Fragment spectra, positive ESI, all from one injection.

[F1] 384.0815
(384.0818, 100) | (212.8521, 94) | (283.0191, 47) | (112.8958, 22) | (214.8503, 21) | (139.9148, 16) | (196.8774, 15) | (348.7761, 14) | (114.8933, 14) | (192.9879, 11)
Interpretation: Reads as inorganic or metal-containing ion. (p = 0.65). It comes off at 0.3 min.

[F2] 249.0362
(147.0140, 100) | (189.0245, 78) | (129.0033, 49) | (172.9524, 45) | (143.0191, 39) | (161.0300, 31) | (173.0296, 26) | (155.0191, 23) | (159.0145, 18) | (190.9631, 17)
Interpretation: No formula scored well. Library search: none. It comes off at 0.3 min.

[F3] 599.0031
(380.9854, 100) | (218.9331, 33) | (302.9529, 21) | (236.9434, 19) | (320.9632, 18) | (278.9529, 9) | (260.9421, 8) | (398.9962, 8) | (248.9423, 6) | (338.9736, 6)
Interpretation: Reads as inorganic or metal-containing ion. (p = 0.80). It comes off at 0.3 min.

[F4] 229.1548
(116.0706, 100) "C5H10NO2+ (loss of C6H11NO)" | (86.0966, 62) "C5H12N+ (loss of C6H9NO3)" | (169.0860, 22) "C9H13O3+ (loss of C2H8N2)" | (151.0755, 21) "C9H11O2+ (loss of C2H10N2O)" | (70.0655, 19) "C4H8N+ (loss of C7H13NO3)" | (229.1552, 16) "C11H21N2O3+ precursor" | (61.0402, 11) | (183.1124, 9) "C9H15N2O2+ (loss of C2H6O)" | (167.0706, 7) | (125.0603, 7) "C7H9O2+ (loss of C4H12N2O)"
Interpretation: [M+H]+ of C11H20N2O3; a weak lead is Leucylproline, CC(C)CC(N)C(=O)N1CCCC1C(=O)O or something close to it. Class: Carboxylic acids and derivatives. (p = 0.58). It comes off at 0.8 min.
Structure candidates for C11H20N2O3 [M+H]+, most likely first: Leucylproline, CC(C)CC(N)C(=O)N1CCCC1C(=O)O 0.15 | H-Ile-Pro-OH, CCC(C)C(N)C(=O)N1CCCC1C(=O)O 0.08 | not listed 0.77

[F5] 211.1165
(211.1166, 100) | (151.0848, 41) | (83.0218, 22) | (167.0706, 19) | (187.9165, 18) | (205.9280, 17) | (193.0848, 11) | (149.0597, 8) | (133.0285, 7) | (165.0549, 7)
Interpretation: No formula scored well. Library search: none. It comes off at 1.2 min.

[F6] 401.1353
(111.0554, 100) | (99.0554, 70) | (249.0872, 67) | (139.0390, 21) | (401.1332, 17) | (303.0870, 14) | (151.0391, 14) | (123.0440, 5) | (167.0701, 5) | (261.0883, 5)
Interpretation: Fragments with one fitting formula: 139.0390 C7H7O3+, 123.0440 C7H7O2+, 111.0554 C5H7N2O+, 99.0554 C4H7N2O+. Tentative formulas, best first: C15H26N2NaO7S+, score 0.16. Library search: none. It comes off at 2.6 min.

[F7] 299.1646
(107.0493, 100) "C7H7O+ (loss of C12H16O2)" | (99.0442, 12) "C5H7O2+" | (133.0648, 10) "C9H9O+ (loss of C10H14O2)" | (195.1013, 8) "C11H15O3+ (loss of C8H8)" | (71.0496, 7) "C4H7O+" | (155.1065, 7) "C9H15O2+ (loss of C10H8O)" | (187.1113, 5) "C13H15O+ (loss of C6H8O2)" | (123.0440, 5) "C7H7O2+ (loss of C12H16O)" | (109.0650, 5) "C7H9O+ (loss of C12H14O2)" | (95.0854, 4) "C7H11+"
Interpretation: C19H23O3+; most likely C19H22O3 as [M+H]+. No structure assigned. (p = 0.85). It comes off at 3.0 min.
Structure candidates for C19H22O3 [M+H]+, most likely first: 1,7-bis(4-hydroxyphenyl)-(6E)-6-hepten-3-ol, Oc1ccc(C=CCCC(O)CCc2ccc(O)cc2)cc1 0.12 | not listed 0.88

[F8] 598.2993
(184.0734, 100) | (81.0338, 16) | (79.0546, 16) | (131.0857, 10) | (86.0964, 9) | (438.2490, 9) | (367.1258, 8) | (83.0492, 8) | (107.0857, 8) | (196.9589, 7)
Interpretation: Fragments with one fitting formula: 131.0857 C10H11+, 107.0857 C8H11+, 86.0964 C5H12N+, 83.0492 C5H7O+, 81.0338 C5H5O+, 79.0546 C6H7+. Tentative formulas, best first: C31H45NNaO9+, score 0.34. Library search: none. It comes off at 3.5 min.

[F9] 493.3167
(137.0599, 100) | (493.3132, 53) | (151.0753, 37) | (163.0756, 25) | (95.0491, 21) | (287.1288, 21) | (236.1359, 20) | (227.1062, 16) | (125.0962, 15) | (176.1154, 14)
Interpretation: Fragments with one fitting formula: 137.0599 C8H9O2+, 125.0962 C8H13O+, 95.0491 C6H7O+. No formula scored well. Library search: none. It comes off at 3.9 min.

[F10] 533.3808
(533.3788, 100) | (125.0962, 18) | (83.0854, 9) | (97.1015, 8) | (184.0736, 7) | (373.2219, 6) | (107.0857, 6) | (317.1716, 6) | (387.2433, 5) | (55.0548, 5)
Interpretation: Fragments with one fitting formula: 125.0962 C8H13O+, 107.0857 C8H11+, 97.1015 C7H13+, 83.0854 C6H11+, 55.0548 C4H7+. Tentative formulas, best first: C30H54NaO6+, score 0.11. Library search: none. It comes off at 4.4 min.

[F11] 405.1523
(405.1519, 100) "C19H26NaO8+ precursor" | (233.0781, 3) "C11H14NaO4+ (loss of C8H12O4)" | (349.0903, 2) "C15H18NaO8+ (loss of C4H8)" | (109.1011, 2) "C8H13+" | (289.0682, 2) "C13H14NaO6+ (loss of C6H12O2)" | (119.0853, 2) "C9H11+" | (93.0698, 1) "C7H9+" | (95.0854, 1) "C7H11+" | (107.0855, 1) "C8H11+" | (121.1007, 1) "C9H13+"
Interpretation: Tentative composition C19H26NaO8+. (p = 0.76). It comes off at 4.5 min.

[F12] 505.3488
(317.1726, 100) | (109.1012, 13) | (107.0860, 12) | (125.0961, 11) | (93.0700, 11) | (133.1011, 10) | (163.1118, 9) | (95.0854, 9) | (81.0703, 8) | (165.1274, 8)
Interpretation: Fragments with one fitting formula: 165.1274 C11H17O+, 163.1118 C11H15O+, 133.1011 C10H13+, 125.0961 C8H13O+, 109.1012 C8H13+, 107.0860 C8H11+, 95.0854 C7H11+, 93.0700 C7H9+, 81.0703 C6H9+. No formula scored well. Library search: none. It comes off at 4.7 min.

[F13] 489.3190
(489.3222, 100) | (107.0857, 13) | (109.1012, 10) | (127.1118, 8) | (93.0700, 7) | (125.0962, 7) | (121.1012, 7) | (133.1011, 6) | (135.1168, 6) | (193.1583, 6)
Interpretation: Fragments with one fitting formula: 135.1168 C10H15+, 133.1011 C10H13+, 127.1118 C8H15O+, 125.0962 C8H13O+, 121.1012 C9H13+, 109.1012 C8H13+, 107.0857 C8H11+, 93.0700 C7H9+. No formula scored well. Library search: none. It comes off at 4.7 min.

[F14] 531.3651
(531.3664, 100) "C30H52NaO6+ precursor" | (415.2819, 31) "C24H40NaO4+ (loss of C6H12O2)" | (471.3295, 18) | (195.0032, 11) | (473.3247, 9) "C27H46NaO5+ (loss of C3H6O)" | (176.9932, 5) | (457.2951, 4) | (69.0701, 3) "C5H9+" | (340.7224, 3) | (337.2745, 3) "C21H37O3+ (loss of C9H15NaO3)"
Interpretation: Tentative composition C30H52NaO6+. (p = 0.74). It comes off at 5.2 min.
Structure candidates for C30H52O6 [M+Na]+, most likely first: CC1=C(CCC2C(C)(O)CCC3OC(C)(C)C(O)CCC32C)C(C)(CC=CC(C)(C)OO)C(O)CC1 0.13 | CCC(C)(C)C(=O)OC1CCC2(C)C(C1)CC(O)C1C2CC(O)C2(C)C(C(C)CCCOO)CCC12 0.09 | C=C(OO)C(C)CCC1(C)C(CCC2C(C)(O)CCC3OC(C)(C)C(O)CCC32C)=C(C)CCC1O 0.04 | not listed 0.74

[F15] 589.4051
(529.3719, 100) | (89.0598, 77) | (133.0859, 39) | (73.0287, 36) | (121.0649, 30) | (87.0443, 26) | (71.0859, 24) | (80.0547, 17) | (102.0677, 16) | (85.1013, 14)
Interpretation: Fragments with one fitting formula: 133.0859 C6H13O3+, 121.0649 C8H9O+, 89.0598 C4H9O2+, 87.0443 C4H7O2+, 85.1013 C6H13+, 73.0287 C3H5O2+, 71.0859 C5H11+. No formula scored well. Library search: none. It comes off at 5.4 min.

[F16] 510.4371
(89.0598, 100) | (133.0860, 51) | (71.0859, 44) "C5H11+" | (57.0704, 43) "C4H9+" | (85.1014, 27) "C6H13+" | (90.0631, 17) | (134.0894, 13) | (177.1123, 10) | (72.0892, 8) | (58.0738, 7)
Interpretation: [M+NH4]+ of C27H56O7; a weak lead is CCCCCCCCCCCCCCCOCCOCCOCCOCCOCCOCCO or something close to it. Class: Organooxygen compounds. (p = 0.53). It comes off at 5.9 min.
Structure candidates for C27H56O7 [M+NH4]+, most likely first: CCCCCCCCCCCCCCCOCCOCCOCCOCCOCCOCCO 0.37 | not listed 0.63

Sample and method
Sample origin: Homo sapiens
Acquired on: Q Exactive
Study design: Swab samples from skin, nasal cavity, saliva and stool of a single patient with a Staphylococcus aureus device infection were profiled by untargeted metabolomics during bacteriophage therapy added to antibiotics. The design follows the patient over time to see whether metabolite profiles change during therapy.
Material: saliva swab
Treatment: bacteriophage therapy with antibiotics
Clinical group: Staphylococcus aureus device infection
Extract: methanol-water (4:1)
Method: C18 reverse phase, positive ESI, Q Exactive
Time: day 17
Study: Bacteriophage
